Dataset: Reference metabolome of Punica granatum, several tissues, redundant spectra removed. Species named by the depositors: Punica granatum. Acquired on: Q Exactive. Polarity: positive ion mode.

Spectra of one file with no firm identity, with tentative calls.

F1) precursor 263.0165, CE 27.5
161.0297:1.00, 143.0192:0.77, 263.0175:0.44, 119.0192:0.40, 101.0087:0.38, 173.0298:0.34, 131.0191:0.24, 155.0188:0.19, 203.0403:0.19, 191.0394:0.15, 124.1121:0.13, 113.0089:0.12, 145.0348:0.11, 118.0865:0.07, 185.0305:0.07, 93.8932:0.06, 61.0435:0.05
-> No annotation.

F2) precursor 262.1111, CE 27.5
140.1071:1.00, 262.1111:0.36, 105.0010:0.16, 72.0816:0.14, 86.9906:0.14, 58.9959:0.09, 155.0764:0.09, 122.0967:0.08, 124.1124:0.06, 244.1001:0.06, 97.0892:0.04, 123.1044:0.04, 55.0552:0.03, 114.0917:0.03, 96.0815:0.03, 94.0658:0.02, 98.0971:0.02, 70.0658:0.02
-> Best ion formula, uncertain: C11H20NO4S+.
Assigned peaks: 58.9959 C2H3S+ | 72.0816 C4H10N+ loss of C7H10O4S | 86.9906 C3H3OS+ loss of C8H17NO3 | 105.0010 C3H5O2S+ loss of C8H15NO2 | 122.0967 C8H12N+ loss of C3H8O4S | 124.1124 C8H14N+ loss of C3H6O4S | 140.1071 C8H14NO+ loss of C3H6O3S | 244.1001 C11H18NO3S+ loss of H2O | 262.1111 C11H20NO4S+ precursor

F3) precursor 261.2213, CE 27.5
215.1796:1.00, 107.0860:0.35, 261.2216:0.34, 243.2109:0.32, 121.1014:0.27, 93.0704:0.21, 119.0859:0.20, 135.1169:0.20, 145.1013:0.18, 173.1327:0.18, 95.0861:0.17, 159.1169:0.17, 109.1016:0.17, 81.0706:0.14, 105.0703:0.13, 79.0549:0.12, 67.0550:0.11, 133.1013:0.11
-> A weak lead: FA 18:3, C18H30O2, [M+H-H2O]+.
Assigned peaks: 67.0550 C5H7+ loss of C13H22O | 79.0549 C6H7+ loss of C12H22O | 81.0706 C6H9+ loss of C12H20O | 93.0704 C7H9+ loss of C11H20O | 95.0861 C7H11+ loss of C11H18O | 105.0703 C8H9+ loss of C10H20O | 107.0860 C8H11+ loss of C10H18O | 109.1016 C8H13+ loss of C10H16O | 119.0859 C9H11+ loss of C9H18O | 121.1014 C9H13+ loss of C9H16O | 133.1013 C10H13+ loss of C8H16O | 135.1169 C10H15+ loss of C8H14O | 145.1013 C11H13+ loss of C7H16O | 159.1169 C12H15+ loss of C6H14O | 173.1327 C13H17+ loss of C5H12O | 215.1796 C16H23+ loss of C2H6O | 243.2109 C18H27+ loss of H2O | 261.2216 C18H29O+ precursor
